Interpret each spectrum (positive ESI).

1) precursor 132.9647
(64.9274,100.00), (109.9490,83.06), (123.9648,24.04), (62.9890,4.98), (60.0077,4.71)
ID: Likely inorganic or metal-containing ion. Estimated probability 0.65. tR 23.0 min.

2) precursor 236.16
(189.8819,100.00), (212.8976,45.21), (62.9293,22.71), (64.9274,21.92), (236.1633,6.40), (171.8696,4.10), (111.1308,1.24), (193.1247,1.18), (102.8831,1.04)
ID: Likely inorganic or metal-containing ion. Estimated probability 0.80. tR 23.4 min.

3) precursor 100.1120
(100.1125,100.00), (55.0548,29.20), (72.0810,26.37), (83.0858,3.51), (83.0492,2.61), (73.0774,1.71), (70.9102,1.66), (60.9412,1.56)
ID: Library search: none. No formula scored well. Small ions: 83.0858 C6H11+, 72.0810 C4H10N+. tR 23.2 min.

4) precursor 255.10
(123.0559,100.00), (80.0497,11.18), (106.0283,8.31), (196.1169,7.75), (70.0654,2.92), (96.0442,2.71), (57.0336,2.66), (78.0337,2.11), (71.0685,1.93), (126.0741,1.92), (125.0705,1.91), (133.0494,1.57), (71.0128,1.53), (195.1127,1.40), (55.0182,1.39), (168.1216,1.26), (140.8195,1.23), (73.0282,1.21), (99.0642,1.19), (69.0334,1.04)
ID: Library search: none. No formula scored well. Small ions: 106.0283 C6H4NO+, 80.0497 C5H6N+. tR 19.8 min.

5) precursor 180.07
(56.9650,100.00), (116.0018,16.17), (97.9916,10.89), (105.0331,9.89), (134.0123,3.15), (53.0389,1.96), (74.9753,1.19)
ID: Reads as calcium adduct ion (CaC8H14NO+). Estimated probability 0.64. tR 19.9 min.

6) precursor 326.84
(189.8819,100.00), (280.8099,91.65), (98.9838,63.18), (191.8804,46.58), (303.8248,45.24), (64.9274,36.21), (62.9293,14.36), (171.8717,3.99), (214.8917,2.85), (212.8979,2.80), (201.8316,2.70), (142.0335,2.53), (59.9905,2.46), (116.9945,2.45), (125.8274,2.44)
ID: Likely inorganic or metal-containing ion. Estimated probability 0.80. tR 23.2 min.

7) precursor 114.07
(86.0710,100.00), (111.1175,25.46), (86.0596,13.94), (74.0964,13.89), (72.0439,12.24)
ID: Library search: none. No formula scored well. tR 22.0 min.

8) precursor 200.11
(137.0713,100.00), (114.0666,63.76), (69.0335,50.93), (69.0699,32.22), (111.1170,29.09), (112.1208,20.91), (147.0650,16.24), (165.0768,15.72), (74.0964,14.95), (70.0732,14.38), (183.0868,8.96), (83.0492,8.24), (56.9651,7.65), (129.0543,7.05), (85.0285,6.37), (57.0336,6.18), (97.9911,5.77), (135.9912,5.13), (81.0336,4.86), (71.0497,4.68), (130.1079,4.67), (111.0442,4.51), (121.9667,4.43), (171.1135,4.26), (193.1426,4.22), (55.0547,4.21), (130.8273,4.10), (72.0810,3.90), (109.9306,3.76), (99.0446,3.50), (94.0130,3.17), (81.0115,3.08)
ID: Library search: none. No formula scored well. Small ions: 111.1170 C8H15+, 83.0492 C5H7O+, 74.0964 C4H12N+, 69.0699 C5H9+, 69.0335 C4H5O+, 57.0336 C3H5O+. tR 22.2 min.

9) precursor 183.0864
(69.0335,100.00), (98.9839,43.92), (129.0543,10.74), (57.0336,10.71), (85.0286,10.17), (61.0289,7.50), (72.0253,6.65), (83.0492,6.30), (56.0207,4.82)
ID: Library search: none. No formula scored well. Small ions: 61.0289 C2H5O2+. tR 19.6 min.

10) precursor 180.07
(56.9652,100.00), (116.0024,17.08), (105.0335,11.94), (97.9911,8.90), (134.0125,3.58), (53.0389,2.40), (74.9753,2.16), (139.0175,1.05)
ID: Reads as calcium adduct ion (CaC8H14NO+). Estimated probability 0.64. tR 20.9 min.

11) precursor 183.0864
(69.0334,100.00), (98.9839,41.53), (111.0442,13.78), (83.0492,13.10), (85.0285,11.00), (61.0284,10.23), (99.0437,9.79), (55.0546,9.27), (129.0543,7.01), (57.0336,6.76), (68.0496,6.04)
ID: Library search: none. No formula scored well. Small ions: 68.0496 C4H6N+, 61.0284 C2H5O2+. tR 21.4 min.

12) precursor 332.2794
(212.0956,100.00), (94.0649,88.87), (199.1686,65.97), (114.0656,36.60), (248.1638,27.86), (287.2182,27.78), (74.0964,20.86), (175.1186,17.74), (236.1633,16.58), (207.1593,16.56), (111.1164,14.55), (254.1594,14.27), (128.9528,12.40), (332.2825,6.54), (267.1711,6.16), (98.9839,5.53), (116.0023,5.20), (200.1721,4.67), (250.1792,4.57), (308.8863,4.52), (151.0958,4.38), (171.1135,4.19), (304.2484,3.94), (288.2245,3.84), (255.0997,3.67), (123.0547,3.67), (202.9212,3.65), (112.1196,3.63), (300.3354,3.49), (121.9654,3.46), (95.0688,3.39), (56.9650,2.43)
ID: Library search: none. No formula scored well. Small ions: 111.1164 C8H15+, 94.0649 C6H8N+, 74.0964 C4H12N+. tR 19.7 min.

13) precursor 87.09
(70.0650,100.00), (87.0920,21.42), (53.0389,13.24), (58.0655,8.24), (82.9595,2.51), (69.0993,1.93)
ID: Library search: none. No formula scored well. Small ions: 70.0650 C4H8N+. Commonly read as 70.0650 (proline immonium), though other structures fit. tR 19.5 min.

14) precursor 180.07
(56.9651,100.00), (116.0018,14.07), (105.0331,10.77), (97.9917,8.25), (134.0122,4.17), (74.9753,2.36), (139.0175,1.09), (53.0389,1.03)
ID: Reads as calcium adduct ion (CaC8H14NO+). Estimated probability 0.64. tR 22.7 min.

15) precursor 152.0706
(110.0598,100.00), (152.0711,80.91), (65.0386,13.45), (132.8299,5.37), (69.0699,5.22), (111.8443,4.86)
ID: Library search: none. No formula scored well. Small ions: 110.0598 C6H8NO+, 69.0699 C5H9+, 65.0386 C5H5+. tR 20.4 min.

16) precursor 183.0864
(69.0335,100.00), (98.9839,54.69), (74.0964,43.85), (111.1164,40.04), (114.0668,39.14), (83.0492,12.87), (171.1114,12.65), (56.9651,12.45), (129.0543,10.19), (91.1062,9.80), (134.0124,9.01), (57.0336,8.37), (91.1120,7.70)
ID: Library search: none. No formula scored well. tR 20.9 min.

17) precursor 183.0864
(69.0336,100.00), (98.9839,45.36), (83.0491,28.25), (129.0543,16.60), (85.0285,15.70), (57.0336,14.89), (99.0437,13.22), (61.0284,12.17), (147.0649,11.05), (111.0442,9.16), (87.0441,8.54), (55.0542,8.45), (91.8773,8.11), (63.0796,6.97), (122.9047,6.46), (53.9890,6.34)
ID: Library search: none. No formula scored well. Small ions: 61.0284 C2H5O2+. tR 22.5 min.

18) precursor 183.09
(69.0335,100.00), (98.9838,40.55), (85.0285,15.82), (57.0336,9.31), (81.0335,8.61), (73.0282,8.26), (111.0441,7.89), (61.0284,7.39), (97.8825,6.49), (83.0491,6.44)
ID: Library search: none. No formula scored well. Small ions: 111.0441 C6H7O2+, 61.0284 C2H5O2+. tR 19.4 min.

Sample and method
Organism or sample type: Homo sapiens
Instrument: Q Exactive
Study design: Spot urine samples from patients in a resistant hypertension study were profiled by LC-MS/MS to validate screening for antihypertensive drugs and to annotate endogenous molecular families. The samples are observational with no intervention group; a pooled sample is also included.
Sample metadata: material: urine; extract: chloroform/methanol/water (1:3:1); clinical group: resistant hypertension patients; method: pHILIC, Q Exactive, positive mode MS/MS; smoking: ExSmoker
Data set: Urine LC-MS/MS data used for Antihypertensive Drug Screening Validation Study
